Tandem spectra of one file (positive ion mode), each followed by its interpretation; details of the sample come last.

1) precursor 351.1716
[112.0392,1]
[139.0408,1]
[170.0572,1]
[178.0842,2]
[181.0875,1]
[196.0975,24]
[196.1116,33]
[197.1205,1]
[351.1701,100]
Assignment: Ion C21H23N2O3+, likely [M+H]+ of C21H22N2O3; structure open. Confidence 0.72. It comes off at 461 s.
Annotated peaks: 196.0975 C10H14NO3+; 196.1116 C14H14N+; 351.1701 C21H23N2O3+ (precursor)

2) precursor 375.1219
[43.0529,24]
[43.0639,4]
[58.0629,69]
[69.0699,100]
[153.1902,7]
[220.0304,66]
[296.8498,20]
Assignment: Ion formula probably C21H20NaO5+. This scan alone may not settle the call. Confidence 0.69. It comes off at 455 s.
Annotated peaks: 43.0529 C3H7+; 69.0699 C5H9+

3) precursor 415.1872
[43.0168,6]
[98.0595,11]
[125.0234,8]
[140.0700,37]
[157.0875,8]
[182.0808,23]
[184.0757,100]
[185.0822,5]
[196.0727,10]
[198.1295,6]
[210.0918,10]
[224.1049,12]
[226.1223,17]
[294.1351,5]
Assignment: Fragments with one fitting formula: 43.0168 C2H3O+. Candidate ion formulas, none certain: C22H27N2O6+ 0.37. It comes off at 493 s.

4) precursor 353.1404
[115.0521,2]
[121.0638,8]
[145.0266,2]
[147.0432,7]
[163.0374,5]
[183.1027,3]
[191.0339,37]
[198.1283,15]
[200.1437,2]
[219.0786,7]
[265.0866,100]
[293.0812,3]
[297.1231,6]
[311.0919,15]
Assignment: Ion C21H21O5+, likely [M+H]+ of C21H20O5; structure open. Confidence 0.86. It comes off at 451 s.
Annotated peaks: 121.0638 C8H9O+; 147.0432 C9H7O2+; 163.0374 C9H7O3+; 191.0339 C10H7O4+; 219.0786 C16H11O+; 265.0866 C17H13O3+ loss of C4H8O2; 311.0919 C18H15O5+ loss of C3H6

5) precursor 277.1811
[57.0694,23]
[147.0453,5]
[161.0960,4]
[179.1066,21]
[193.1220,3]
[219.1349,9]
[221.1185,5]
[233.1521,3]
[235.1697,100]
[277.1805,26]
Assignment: Tentatively (2,6-ditert-butyl-4-formylphenyl) acetate, CC(=O)Oc1c(C(C)(C)C)cc(C=O)cc1C(C)(C)C or a related isomer (C17H24O3, [M+H]+). Confidence 0.50. It comes off at 470 s.
Candidates for C17H24O3 [M+H]+, with the chance of each: (2,6-ditert-butyl-4-formylphenyl) acetate, CC(=O)Oc1c(C(C)(C)C)cc(C=O)cc1C(C)(C)C: 38%; (2,4-ditert-butyl-6-formylphenyl) acetate, CC(=O)Oc1c(C=O)cc(C(C)(C)C)cc1C(C)(C)C: 5%; (3,6-ditert-butyl-2-formylphenyl) acetate, CC(=O)Oc1c(C(C)(C)C)ccc(C(C)(C)C)c1C=O: 3%; CC(=O)OC=C1C=C(C(C)(C)C)C(=O)C(C(C)(C)C)=C1: 3%; other: 51%
Annotated peaks: 57.0694 C4H9+; 161.0960 C11H13O+; 179.1066 C11H15O2+ loss of C6H10O; 235.1697 C15H23O2+ loss of C2H2O; 277.1805 C17H25O3+ (precursor)

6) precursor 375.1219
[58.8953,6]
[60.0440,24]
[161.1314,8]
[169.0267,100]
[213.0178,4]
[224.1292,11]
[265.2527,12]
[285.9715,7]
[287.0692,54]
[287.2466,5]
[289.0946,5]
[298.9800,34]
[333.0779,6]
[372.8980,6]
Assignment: Ion C21H20NaO5+, likely [M+Na]+ of C21H20O5; structure open. This scan alone may not settle the call. Confidence 0.81. It comes off at 452 s.
Annotated peaks: 287.0692 C19H11O3+ loss of C2H9NaO2

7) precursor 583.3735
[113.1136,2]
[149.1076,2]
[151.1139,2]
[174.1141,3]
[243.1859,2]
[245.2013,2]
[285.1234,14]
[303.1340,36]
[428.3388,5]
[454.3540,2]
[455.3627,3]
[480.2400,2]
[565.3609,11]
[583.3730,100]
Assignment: Losses from the precursor: H2O to 565.3609. Candidate ion formulas, none certain: C27H56N2O9P+ 0.34; C32H52N2NaO6+ 0.09. It comes off at 482 s.

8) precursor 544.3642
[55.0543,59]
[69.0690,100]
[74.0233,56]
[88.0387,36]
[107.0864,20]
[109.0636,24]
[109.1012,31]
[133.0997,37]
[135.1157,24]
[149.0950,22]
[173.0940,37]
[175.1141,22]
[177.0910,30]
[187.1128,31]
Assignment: Ion C32H50NO6+, likely [M+H]+ of C32H49NO6; structure open. This scan alone may not settle the call. Confidence 0.84. It comes off at 476 s.
Annotated peaks: 55.0543 C4H7+; 69.0690 C5H9+; 74.0233 C2H4NO2+; 88.0387 C3H6NO2+; 107.0864 C8H11+; 109.0636 C7H9O+; 109.1012 C8H13+; 133.0997 C10H13+; 135.1157 C10H15+; 149.0950 C10H13O+; 177.0910 C11H13O2+

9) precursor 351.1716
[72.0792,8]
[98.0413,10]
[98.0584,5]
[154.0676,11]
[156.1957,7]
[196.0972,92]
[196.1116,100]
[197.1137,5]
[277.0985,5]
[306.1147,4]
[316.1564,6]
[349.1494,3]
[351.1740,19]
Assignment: Ion C21H23N2O3+, likely [M+H]+ of C21H22N2O3; structure open. This scan alone may not settle the call. Confidence 0.87. It comes off at 466 s.
Annotated peaks: 196.0972 C10H14NO3+; 196.1116 C14H14N+

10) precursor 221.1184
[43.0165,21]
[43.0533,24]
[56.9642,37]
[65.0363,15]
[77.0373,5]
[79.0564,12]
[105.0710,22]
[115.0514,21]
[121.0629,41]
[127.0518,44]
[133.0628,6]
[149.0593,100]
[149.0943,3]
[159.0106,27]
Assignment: Ion formula probably C13H17O3+. Some main peaks are unassigned, so the spectrum may be mixed. It comes off at 465 s.

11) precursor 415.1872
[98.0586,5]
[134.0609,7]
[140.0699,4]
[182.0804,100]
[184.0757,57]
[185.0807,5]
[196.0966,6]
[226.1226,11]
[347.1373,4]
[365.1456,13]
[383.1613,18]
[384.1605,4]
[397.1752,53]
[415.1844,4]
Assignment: Losses from the precursor: H2O to 397.1752. Candidate ion formulas, none certain: C22H27N2O6+ 0.83. Top candidate: [M+H]+ of C22H26N2O6. If C22H27N2O6+: fragment formulas: 397.1752 C22H25N2O5+, 383.1613 C21H23N2O5+, 365.1456 C21H21N2O4+, 347.1373 C21H19N2O3+, 226.1226 C15H16NO+, 196.0966 C10H14NO3+, 184.0757 C12H10NO+, 182.0804 C9H12NO3+, 140.0699 C7H10NO2+, 98.0586 C5H8NO+. It comes off at 492 s.

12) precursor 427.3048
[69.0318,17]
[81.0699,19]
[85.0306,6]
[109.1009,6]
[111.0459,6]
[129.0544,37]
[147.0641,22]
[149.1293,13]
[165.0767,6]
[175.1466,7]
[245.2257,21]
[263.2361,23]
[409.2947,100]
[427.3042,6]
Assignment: Ion C24H43O6+, likely [M+H]+ of C24H42O6; structure open. Class: Fatty Acyls. Confidence 0.73. It comes off at 458 s.
Candidates for C24H42O6 [M+H]+, with the chance of each: CCCCCC=CCC=CCCCCCCCC(=O)OCC(O)C1OCC(O)C1O: 33%; CCCCCCC(O)CC=CCCCCCCCC(=O)OC1COC2C(O)COC12: 8%; CCCCCC=CCC=CCCCCCCCC(=O)OC(CO)C1OCC(O)C1O: 5%; other: 54%
Annotated peaks: 81.0699 C6H9+; 109.1009 C8H13+; 129.0544 C6H9O3+; 147.0641 C6H11O4+; 175.1466 C13H19+; 245.2257 C18H29+; 263.2361 C18H31O+; 409.2947 C24H41O5+ loss of H2O; 427.3042 C24H43O6+ (precursor)

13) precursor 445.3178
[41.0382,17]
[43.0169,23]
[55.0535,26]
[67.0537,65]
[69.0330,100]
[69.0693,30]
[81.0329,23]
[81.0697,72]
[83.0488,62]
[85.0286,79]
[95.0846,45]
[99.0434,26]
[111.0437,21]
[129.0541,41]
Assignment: Tentatively the lipid FA 18:2 ester of mannitol (C24H44O7, [M+H]+). Confidence 0.51. It comes off at 459 s.
Annotated peaks: 41.0382 C3H5+; 43.0169 C2H3O+; 55.0535 C4H7+; 67.0537 C5H7+; 69.0330 C4H5O+; 69.0693 C5H9+; 81.0329 C5H5O+; 81.0697 C6H9+; 83.0488 C5H7O+; 85.0286 C4H5O2+; 95.0846 C7H11+; 99.0434 C5H7O2+; 111.0437 C6H7O2+; 129.0541 C6H9O3+

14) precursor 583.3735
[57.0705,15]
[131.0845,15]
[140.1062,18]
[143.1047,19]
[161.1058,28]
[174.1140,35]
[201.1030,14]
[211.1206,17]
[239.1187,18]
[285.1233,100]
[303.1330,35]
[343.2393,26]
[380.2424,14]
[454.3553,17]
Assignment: Fragments with one fitting formula: 57.0705 C4H9+. It comes off at 485 s.

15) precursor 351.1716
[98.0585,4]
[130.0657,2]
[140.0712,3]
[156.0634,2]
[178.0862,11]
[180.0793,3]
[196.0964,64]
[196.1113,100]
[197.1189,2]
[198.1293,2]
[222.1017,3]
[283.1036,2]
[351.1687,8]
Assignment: Ion C21H23N2O3+, likely [M+H]+ of C21H22N2O3; structure open. Confidence 0.71. It comes off at 463 s.
Annotated peaks: 178.0862 C10H12NO2+; 196.0964 C10H14NO3+; 196.1113 C14H14N+; 351.1687 C21H23N2O3+ (precursor)

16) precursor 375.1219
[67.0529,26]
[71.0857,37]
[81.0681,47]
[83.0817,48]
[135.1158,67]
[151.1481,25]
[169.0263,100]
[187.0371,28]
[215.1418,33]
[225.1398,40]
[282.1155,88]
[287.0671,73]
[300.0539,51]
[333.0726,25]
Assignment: Losses from the precursor: C3H6 to 333.0726. Fragments with one fitting formula: 151.1481 C11H19+, 71.0857 C5H11+. It comes off at 450 s.

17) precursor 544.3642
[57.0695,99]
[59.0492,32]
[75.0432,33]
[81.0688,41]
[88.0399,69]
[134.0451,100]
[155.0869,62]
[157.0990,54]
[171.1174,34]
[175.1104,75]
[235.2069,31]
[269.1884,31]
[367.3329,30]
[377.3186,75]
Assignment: Ion C32H50NO6+, likely [M+H]+ of C32H49NO6; structure open. This scan alone may not settle the call. Confidence 0.84. It comes off at 476 s.
Annotated peaks: 57.0695 C4H9+; 59.0492 C3H7O+; 75.0432 C3H7O2+; 81.0688 C6H9+; 88.0399 C3H6NO2+; 134.0451 C4H8NO4+; 171.1174 C13H15+; 175.1104 C12H15O+; 269.1884 C19H25O+; 367.3329 C27H43+; 377.3186 C28H41+

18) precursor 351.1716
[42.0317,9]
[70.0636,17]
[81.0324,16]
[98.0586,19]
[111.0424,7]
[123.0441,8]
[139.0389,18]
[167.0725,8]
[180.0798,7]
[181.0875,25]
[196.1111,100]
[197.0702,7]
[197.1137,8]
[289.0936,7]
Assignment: Ion formula probably C21H23N2O3+. This scan alone may not settle the call. Confidence 0.75. It comes off at 466 s.
Annotated peaks: 70.0636 C4H8N+; 81.0324 C5H5O+; 98.0586 C5H8NO+; 111.0424 C6H7O2+; 123.0441 C7H7O2+; 139.0389 C7H7O3+; 180.0798 C13H10N+; 181.0875 C13H11N+•; 196.1111 C14H14N+; 197.0702 C12H9N2O+

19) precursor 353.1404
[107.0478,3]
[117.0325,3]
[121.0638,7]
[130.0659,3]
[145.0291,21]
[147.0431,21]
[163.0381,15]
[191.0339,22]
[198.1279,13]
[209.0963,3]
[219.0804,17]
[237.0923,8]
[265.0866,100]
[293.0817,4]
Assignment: Ion C21H21O5+, likely [M+H]+ of C21H20O5; structure open. Confidence 0.83. It comes off at 451 s.
Annotated peaks: 121.0638 C8H9O+; 145.0291 C9H5O2+; 147.0431 C9H7O2+; 163.0381 C9H7O3+; 191.0339 C10H7O4+; 219.0804 C16H11O+; 265.0866 C17H13O3+ loss of C4H8O2

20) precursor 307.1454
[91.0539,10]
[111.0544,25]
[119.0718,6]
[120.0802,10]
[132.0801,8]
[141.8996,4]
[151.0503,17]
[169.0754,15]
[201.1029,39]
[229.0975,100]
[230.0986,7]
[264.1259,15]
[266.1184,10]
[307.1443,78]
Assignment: Tentatively COc1nc(Cc2ccccc2)c(=O)[nH]c1Cc1ccccc1 (C19H18N2O2, [M+H]+). Class: Diazines. Confidence 0.51. It comes off at 449 s.
Candidates for C19H18N2O2 [M+H]+, with the chance of each: COc1nc(Cc2ccccc2)c(=O)[nH]c1Cc1ccccc1: 51%; other: 49%
Annotated peaks: 91.0539 C7H7+; 111.0544 C5H7N2O+; 120.0802 C8H10N+; 132.0801 C9H10N+; 151.0503 C7H7N2O2+; 169.0754 C11H9N2+; 201.1029 C12H13N2O+; 229.0975 C13H13N2O2+ loss of C6H6; 264.1259 C17H16N2O+•; 266.1184 C17H16NO2+ loss of C2H3N; 307.1443 C19H19N2O2+ (precursor)

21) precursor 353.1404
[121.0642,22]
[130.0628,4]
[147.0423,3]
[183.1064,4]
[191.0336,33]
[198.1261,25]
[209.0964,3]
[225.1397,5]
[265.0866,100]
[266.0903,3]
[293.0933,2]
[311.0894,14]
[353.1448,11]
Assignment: Ion C21H21O5+, likely [M+H]+ of C21H20O5; structure open. Confidence 0.85. It comes off at 453 s.
Annotated peaks: 121.0642 C8H9O+; 191.0336 C10H7O4+; 265.0866 C17H13O3+ loss of C4H8O2; 311.0894 C18H15O5+ loss of C3H6

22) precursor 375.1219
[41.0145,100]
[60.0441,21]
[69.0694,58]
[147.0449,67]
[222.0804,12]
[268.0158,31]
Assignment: Ion formula probably C21H20NaO5+. This scan alone may not settle the call. Some main peaks are unassigned, so the spectrum may be mixed. It comes off at 452 s.

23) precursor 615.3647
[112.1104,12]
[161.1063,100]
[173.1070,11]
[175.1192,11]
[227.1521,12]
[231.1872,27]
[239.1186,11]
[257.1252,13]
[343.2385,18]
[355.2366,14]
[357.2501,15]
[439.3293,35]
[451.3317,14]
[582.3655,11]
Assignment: Losses from the precursor: C6H8O6 to 439.3293. It comes off at 485 s.

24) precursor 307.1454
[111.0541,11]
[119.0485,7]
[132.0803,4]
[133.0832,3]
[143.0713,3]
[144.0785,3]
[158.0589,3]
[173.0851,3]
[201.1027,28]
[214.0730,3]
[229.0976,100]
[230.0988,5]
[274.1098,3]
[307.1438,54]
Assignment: Tentatively COc1nc(Cc2ccccc2)c(=O)[nH]c1Cc1ccccc1 (C19H18N2O2, [M+H]+). Class: Diazines. Confidence 0.53. It comes off at 448 s.
Candidates for C19H18N2O2 [M+H]+, with the chance of each: COc1nc(Cc2ccccc2)c(=O)[nH]c1Cc1ccccc1: 53%; other: 47%
Annotated peaks: 111.0541 C5H7N2O+; 119.0485 C8H7O+; 132.0803 C9H10N+; 201.1027 C12H13N2O+; 229.0976 C13H13N2O2+ loss of C6H6; 307.1438 C19H19N2O2+ (precursor)

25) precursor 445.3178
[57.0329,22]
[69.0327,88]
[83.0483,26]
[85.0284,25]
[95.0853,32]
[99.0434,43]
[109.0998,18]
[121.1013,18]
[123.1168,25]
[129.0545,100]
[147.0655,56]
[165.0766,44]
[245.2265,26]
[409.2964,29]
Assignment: Tentatively the lipid FA 18:2 ester of mannitol (C24H44O7, [M+H]+). Confidence 0.50. It comes off at 459 s.
Annotated peaks: 57.0329 C3H5O+; 69.0327 C4H5O+; 83.0483 C5H7O+; 85.0284 C4H5O2+; 95.0853 C7H11+; 99.0434 C5H7O2+; 109.0998 C8H13+; 121.1013 C9H13+; 123.1168 C9H15+; 129.0545 C6H9O3+; 147.0655 C6H11O4+; 409.2964 C24H41O5+ loss of 2 H2O

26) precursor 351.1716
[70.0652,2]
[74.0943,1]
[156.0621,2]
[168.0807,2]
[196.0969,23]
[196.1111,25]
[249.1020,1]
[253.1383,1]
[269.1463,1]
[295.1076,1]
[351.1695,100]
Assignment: Ion C21H23N2O3+, likely [M+H]+ of C21H22N2O3; structure open. Confidence 0.71. It comes off at 463 s.
Annotated peaks: 70.0652 C4H8N+; 168.0807 C12H10N+; 196.0969 C10H14NO3+; 196.1111 C14H14N+; 351.1695 C21H23N2O3+ (precursor)

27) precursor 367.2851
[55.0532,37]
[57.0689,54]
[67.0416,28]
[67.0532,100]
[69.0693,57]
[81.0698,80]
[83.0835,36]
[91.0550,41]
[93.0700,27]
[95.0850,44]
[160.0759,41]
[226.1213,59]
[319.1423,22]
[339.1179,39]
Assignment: Ion C22H39O4+, likely [M+H]+ of C22H38O4; structure open. Confidence 0.83. It comes off at 487 s.
Annotated peaks: 55.0532 C4H7+; 57.0689 C4H9+; 67.0532 C5H7+; 69.0693 C5H9+; 81.0698 C6H9+; 91.0550 C7H7+; 93.0700 C7H9+; 95.0850 C7H11+

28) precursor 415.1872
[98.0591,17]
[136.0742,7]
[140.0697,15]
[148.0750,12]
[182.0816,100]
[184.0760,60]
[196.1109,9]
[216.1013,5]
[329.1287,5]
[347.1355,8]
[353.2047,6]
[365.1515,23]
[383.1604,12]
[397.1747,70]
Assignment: Losses from the precursor: H2O to 397.1747. Candidate ion formulas, none certain: C17H32N2NaO6S+ 0.13. It comes off at 493 s.

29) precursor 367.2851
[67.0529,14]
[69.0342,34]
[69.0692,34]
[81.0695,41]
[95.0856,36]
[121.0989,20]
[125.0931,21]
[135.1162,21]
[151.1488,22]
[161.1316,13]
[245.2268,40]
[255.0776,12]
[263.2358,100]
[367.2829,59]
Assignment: Ion formula probably C22H39O4+. Confidence 0.74. It comes off at 487 s.
Candidates for C22H38O4 [M+H]+, with the chance of each: CCCCCC=CCC=CCCCCCCCC(=O)OC(C)C(=O)OC: 13%; other: 87%
Annotated peaks: 67.0529 C5H7+; 69.0342 C4H5O+; 69.0692 C5H9+; 81.0695 C6H9+; 95.0856 C7H11+; 135.1162 C10H15+; 151.1488 C11H19+; 161.1316 C12H17+; 245.2268 C18H29+; 263.2358 C18H31O+; 367.2829 C22H39O4+ (precursor)

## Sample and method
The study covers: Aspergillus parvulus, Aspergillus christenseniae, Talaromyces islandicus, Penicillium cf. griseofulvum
Acquired on: 6545 Q-TOF LC/MS
Study: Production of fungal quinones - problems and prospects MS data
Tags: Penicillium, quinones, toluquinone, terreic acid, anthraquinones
